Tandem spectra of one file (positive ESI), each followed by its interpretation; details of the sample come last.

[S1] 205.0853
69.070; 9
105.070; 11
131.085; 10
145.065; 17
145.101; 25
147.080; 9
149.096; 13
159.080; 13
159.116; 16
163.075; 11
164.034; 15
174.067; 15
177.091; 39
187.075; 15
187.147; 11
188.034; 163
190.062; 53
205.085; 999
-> Composition C12H13O3+; not identified further. This scan alone may not settle the call. Retention time: 293 s.

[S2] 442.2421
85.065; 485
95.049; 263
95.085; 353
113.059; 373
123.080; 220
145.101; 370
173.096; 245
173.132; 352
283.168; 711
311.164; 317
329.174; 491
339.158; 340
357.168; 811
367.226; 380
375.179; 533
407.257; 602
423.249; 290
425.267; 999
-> Likely formula C22H32O8 ([M+NH4]+, ion C22H36NO8+). Confidence 0.97. Retention time: 295 s.
Peaks:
85.065 C5H9O+
95.049 C6H7O+
95.085 C7H11+
113.059 C6H9O2+
123.080 C8H11O+
145.101 C11H13+
173.096 C12H13O+
173.132 C13H17+
283.168 C19H23O2+
311.164 C20H23O3+
329.174 C20H25O4+
339.158 C21H23O4+
357.168 C21H25O5+ loss of CH11NO3
375.179 C21H27O6+ loss of CH9NO2
Candidates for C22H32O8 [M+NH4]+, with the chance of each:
0.21 Phoxalone, COC1C(O)C(O)C2OC1(O)CCC(=O)OC(c1ccccc1)C(O)C(C)CC2C
0.79 none of these

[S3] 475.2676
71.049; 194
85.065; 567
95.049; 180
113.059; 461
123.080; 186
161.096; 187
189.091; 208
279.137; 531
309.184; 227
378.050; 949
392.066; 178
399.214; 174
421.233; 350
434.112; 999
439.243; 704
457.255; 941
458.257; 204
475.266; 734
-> Likely formula C27H38O7 ([M+H]+, ion C27H39O7+). Retention time: 296 s.

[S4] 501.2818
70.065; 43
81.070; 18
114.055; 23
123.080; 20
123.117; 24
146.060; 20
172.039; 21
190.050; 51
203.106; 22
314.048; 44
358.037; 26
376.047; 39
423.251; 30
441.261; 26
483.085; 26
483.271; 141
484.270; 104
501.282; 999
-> Mass differences fit H2O to 483.271, C2H4O2 to 441.261. Low-mass fragments fit 123.117 C9H15+, 123.080 C8H11O+, 114.055 C5H8NO2+, 81.070 C6H9+, 70.065 C4H8N+. Commonly read as 70.065 (proline immonium), though other structures fit. Retention time: 299 s.

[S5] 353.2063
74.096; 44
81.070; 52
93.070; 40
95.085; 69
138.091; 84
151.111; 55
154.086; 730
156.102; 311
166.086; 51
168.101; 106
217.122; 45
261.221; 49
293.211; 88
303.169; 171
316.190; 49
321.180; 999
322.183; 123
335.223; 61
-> Tentative composition C18H29N2O5+. Confidence 0.76. Retention time: 300 s.
Peaks:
74.096 C4H12N+
81.070 C6H9+
93.070 C7H9+
95.085 C7H11+
138.091 C8H12NO+
151.111 C10H15O+
154.086 C8H12NO2+
156.102 C8H14NO2+
166.086 C9H12NO2+
168.101 C9H14NO2+
217.122 C14H17O2+
303.169 C17H23N2O3+ loss of CH6O2
321.180 C17H25N2O4+ loss of CH4O

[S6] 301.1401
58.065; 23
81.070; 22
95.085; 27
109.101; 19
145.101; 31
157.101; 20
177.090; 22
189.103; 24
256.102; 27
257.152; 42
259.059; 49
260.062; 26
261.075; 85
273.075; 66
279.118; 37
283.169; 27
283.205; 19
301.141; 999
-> Tentative composition C16H22NaO4+. Retention time: 301 s.

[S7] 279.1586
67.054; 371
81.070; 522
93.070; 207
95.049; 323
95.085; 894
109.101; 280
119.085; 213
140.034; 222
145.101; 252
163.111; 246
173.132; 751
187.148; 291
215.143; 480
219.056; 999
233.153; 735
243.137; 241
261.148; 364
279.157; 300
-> Likely formula C16H22O4 ([M+H]+, ion C16H23O4+). Confidence 0.95. Retention time: 302 s.
Peaks:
67.054 C5H7+
81.070 C6H9+
93.070 C7H9+
95.049 C6H7O+
95.085 C7H11+
109.101 C8H13+
119.085 C9H11+
145.101 C11H13+
163.111 C11H15O+
173.132 C13H17+
187.148 C14H19+ loss of C2H4O4
215.143 C15H19O+ loss of CH2O2 + H2O
233.153 C15H21O2+ loss of CH2O2
243.137 C16H19O2+ loss of 2 H2O
261.148 C16H21O3+ loss of H2O
279.157 C16H23O4+ (precursor)

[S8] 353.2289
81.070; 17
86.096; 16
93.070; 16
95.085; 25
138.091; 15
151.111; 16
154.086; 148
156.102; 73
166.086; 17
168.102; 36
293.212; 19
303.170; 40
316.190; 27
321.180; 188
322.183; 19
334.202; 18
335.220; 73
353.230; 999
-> Likely formula C18H34O5 ([M+Na]+, ion C18H34NaO5+). Retention time: 303 s.

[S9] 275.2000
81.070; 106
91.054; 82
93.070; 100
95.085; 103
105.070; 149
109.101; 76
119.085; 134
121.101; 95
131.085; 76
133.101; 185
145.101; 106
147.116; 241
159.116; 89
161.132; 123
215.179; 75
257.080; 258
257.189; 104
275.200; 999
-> Composition C18H27O2+; not identified further. Confidence 1.00. Retention time: 304 s.
Peaks:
81.070 C6H9+
91.054 C7H7+
93.070 C7H9+
95.085 C7H11+
105.070 C8H9+
109.101 C8H13+
119.085 C9H11+
131.085 C10H11+
133.101 C10H13+
145.101 C11H13+
147.116 C11H15+
159.116 C12H15+
161.132 C12H17+
215.179 C16H23+ loss of C2H4O2
257.189 C18H25O+ loss of H2O
275.200 C18H27O2+ (precursor)

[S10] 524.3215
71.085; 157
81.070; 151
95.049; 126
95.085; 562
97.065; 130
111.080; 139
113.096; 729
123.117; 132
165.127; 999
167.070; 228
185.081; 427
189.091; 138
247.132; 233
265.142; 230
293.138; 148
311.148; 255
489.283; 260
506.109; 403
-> Low-mass fragments fit 167.070 C9H11O3+, 165.127 C11H17O+, 123.117 C9H15+, 113.096 C7H13O+, 111.080 C7H11O+, 97.065 C6H9O+, 95.085 C7H11+, 95.049 C6H7O+, 81.070 C6H9+, 71.085 C5H11+. Tentative formulas, best first: C28H46NO8+ 0.39. Retention time: 305 s.

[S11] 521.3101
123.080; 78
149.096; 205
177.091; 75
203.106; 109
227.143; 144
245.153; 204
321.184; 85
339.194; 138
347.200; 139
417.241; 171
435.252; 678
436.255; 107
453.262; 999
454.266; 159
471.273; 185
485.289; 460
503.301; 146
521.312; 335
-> Tentative composition C29H45O8+. Confidence 0.78. Retention time: 308 s.
Peaks:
123.080 C8H11O+
149.096 C10H13O+
177.091 C11H13O2+
203.106 C13H15O2+
227.143 C16H19O+
245.153 C16H21O2+
417.241 C28H33O3+
435.252 C28H35O4+ loss of CH10O4
453.262 C28H37O5+ loss of CH8O3
471.273 C28H39O6+ loss of CH6O2
485.289 C29H41O6+ loss of 2 H2O
503.301 C29H43O7+ loss of H2O
521.312 C29H45O8+ (precursor)

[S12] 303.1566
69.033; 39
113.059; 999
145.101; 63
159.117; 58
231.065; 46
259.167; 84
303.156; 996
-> Likely CC1CCCC=CC2CC(O)CC2C(O)C=CC(=O)O1 (C16H24O4, [M+Na]+). Confidence 0.71. Retention time: 308 s.
Peaks:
113.059 C6H9O2+
145.101 C11H13+
159.117 C12H15+
259.167 C15H24NaO2+ loss of CO2
303.156 C16H24NaO4+ (precursor)
Candidates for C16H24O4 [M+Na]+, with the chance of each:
0.71 CC1CCCC=CC2CC(O)CC2C(O)C=CC(=O)O1
0.07 CC1CCC2C(C)C(=O)OC34CC23C1CCC(C)(O)O4
0.22 none of these

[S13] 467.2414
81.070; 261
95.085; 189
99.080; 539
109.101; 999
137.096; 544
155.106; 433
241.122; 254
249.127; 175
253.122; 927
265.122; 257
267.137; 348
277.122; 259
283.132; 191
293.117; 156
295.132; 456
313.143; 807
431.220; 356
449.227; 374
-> Mass differences fit 2 H2O to 431.220. Tentative formulas, best first: C28H35O6+ 0.89. If C28H35O6+: peaks explained: 431.220 C28H31O4+, 313.143 C19H21O4+, 295.132 C19H19O3+, 293.117 C19H17O3+, 283.132 C18H19O3+, 277.122 C19H17O2+, 267.137 C18H19O2+, 265.122 C18H17O2+, 253.122 C17H17O2+, 249.127 C18H17O+, 241.122 C16H17O2+, 155.106 C9H15O2+, 137.096 C9H13O+, 109.101 C8H13+, 99.080 C6H11O+, 95.085 C7H11+, 81.070 C6H9+. Retention time: 309 s.

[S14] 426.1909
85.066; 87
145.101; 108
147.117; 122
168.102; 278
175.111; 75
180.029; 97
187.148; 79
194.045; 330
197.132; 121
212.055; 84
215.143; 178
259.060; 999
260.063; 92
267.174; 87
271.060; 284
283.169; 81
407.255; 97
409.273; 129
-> Low-mass fragments fit 147.117 C11H15+, 145.101 C11H13+. Tentative formulas, best first: C24H28NO6+ 0.26. Retention time: 313 s.

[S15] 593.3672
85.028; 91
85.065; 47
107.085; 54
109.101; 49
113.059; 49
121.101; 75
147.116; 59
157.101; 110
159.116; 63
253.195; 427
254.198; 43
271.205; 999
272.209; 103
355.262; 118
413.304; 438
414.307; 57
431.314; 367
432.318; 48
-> Tentatively CC1C2C(CC3C4CC=C5CC(O)CCC5(C)C4CCC32C)OC12CCC(C)(COC1OC(CO)C(O)C(O)C1O)O2 or a related isomer (C33H52O9, [M+H]+). Class: Steroids and steroid derivatives. Confidence 0.50. Retention time: 313 s.
Peaks:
85.028 C4H5O2+
85.065 C5H9O+
107.085 C8H11+
109.101 C8H13+
113.059 C6H9O2+
147.116 C11H15+
157.101 C12H13+
159.116 C12H15+
253.195 C19H25+
271.205 C19H27O+
355.262 C24H35O2+
413.304 C27H41O3+
431.314 C27H43O4+

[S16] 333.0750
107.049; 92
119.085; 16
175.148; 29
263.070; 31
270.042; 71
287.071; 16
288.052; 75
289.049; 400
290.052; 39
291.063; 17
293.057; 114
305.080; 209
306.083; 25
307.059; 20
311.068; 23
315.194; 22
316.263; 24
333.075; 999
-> Likely formula C20H12O5 ([M+H]+, ion C20H13O5+). Confidence 0.80. Retention time: 316 s.
Peaks:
263.070 C17H11O3+ loss of C3H2O2
305.080 C19H13O4+ loss of CO
307.059 C18H11O5+ loss of C2H2
333.075 C20H13O5+ (precursor)
Candidates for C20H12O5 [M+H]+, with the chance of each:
0.11 1,4,9-trihydroxy-1,2-dihydroperylene-3,10-dione, O=c1ccc2c3c(c4ccc(O)c5c(=O)ccc2c45)C(O)CC(O)=c13
0.89 none of these

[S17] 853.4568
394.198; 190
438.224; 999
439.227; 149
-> Tentative composition C48H66N2NaO10+. This ion alone may not settle the call. Confidence 0.54. Retention time: 317 s.
Peaks:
394.198 C22H29NNaO4+
438.224 C24H33NNaO5+

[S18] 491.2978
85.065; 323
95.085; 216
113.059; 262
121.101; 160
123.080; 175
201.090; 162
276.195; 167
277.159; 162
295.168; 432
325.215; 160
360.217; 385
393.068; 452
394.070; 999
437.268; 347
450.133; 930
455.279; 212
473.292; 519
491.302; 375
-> Likely formula C28H42O7 ([M+H]+, ion C28H43O7+). Retention time: 317 s.

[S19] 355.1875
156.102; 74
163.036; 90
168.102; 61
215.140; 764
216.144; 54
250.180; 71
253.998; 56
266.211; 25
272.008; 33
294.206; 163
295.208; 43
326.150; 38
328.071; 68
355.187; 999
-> Likely formula C20H28O4 ([M+Na]+, ion C20H28NaO4+). This scan alone may not settle the call. Confidence 0.74. Retention time: 319 s.
Peaks:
163.036 C7H8NaO3+
215.140 C13H20NaO+
355.187 C20H28NaO4+ (precursor)

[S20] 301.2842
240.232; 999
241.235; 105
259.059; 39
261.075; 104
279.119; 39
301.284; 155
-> [M+H]+ of C17H36N2O2; probably lauramidopropyl dimethylamine oxide, CCCCCCCCCCCC(=O)NCCC[N+](C)(C)[O-] or a near isomer. Class: Fatty Acyls. Confidence 0.74. Retention time: 319 s.
Peaks:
240.232 C15H30NO+ loss of C2H7NO
301.284 C17H37N2O2+ (precursor)
Candidates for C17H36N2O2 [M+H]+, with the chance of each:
0.74 lauramidopropyl dimethylamine oxide, CCCCCCCCCCCC(=O)NCCC[N+](C)(C)[O-]
0.26 none of these

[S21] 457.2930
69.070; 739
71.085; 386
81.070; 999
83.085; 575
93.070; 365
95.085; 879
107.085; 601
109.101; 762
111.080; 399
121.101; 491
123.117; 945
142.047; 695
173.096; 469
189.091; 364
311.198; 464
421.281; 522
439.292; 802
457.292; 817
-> Tentative composition C28H41O5+. Confidence 0.75. Retention time: 321 s.
Peaks:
69.070 C5H9+
71.085 C5H11+
81.070 C6H9+
83.085 C6H11+
93.070 C7H9+
95.085 C7H11+
107.085 C8H11+
109.101 C8H13+
111.080 C7H11O+
123.117 C9H15+
173.096 C12H13O+
189.091 C12H13O2+
457.292 C28H41O5+ (precursor)

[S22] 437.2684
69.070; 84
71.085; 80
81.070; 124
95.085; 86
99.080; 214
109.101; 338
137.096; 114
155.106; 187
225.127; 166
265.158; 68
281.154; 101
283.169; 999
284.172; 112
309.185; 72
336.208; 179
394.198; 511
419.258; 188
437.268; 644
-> Tentative composition C28H37O4+. This ion alone may not settle the call. Confidence 0.76. Retention time: 322 s.
Peaks:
69.070 C5H9+
71.085 C5H11+
81.070 C6H9+
95.085 C7H11+
99.080 C6H11O+
109.101 C8H13+
137.096 C9H13O+
155.106 C9H15O2+
225.127 C16H17O+
265.158 C19H21O+
281.154 C19H21O2+
283.169 C19H23O2+
309.185 C21H25O2+
336.208 C23H28O2+•
419.258 C28H35O3+ loss of H2O
437.268 C28H37O4+ (precursor)

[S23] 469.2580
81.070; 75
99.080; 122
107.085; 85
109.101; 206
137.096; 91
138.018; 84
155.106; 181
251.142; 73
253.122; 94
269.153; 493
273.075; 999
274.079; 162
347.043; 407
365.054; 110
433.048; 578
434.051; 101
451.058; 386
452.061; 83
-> Tentative composition C28H37O6+. This scan alone may not settle the call. Confidence 0.50. Retention time: 324 s.
Peaks:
81.070 C6H9+
99.080 C6H11O+
107.085 C8H11+
109.101 C8H13+
137.096 C9H13O+
155.106 C9H15O2+
251.142 C18H19O+
253.122 C17H17O2+
269.153 C18H21O2+
273.075 C15H13O5+

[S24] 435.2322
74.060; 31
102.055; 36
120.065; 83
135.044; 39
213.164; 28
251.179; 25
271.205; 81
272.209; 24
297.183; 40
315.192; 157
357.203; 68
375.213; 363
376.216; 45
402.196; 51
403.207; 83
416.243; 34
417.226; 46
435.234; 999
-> Mass differences fit CH4O to 403.207. Low-mass fragments fit 120.065 C4H10NO3+, 102.055 C4H8NO2+, 74.060 C3H8NO+. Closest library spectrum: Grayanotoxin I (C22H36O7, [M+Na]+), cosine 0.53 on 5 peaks; too weak to name it. Retention time: 326 s.

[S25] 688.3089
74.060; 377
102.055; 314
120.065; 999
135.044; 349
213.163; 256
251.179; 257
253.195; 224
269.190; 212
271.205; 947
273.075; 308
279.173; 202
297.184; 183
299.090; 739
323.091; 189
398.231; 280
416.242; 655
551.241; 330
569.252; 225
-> Low-mass fragments fit 120.065 C4H10NO3+, 102.055 C4H8NO2+, 74.060 C3H8NO+. Tentative formulas, best first: C32H51NO13P+ 0.49; C39H46NO10+ 0.44. Retention time: 327 s.

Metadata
Source: Alternaria
Instrument: Q Exactive
Study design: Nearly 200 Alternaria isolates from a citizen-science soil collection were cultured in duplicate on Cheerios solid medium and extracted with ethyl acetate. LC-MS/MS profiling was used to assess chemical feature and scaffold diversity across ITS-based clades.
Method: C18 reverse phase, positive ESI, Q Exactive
Material: fungal culture extract
Extract: ethyl acetate
Time: 3 weeks
Dataset: Chemical and Genetic Fungal Diversity
Tags: LCMS, ALTERNARIA
MassIVE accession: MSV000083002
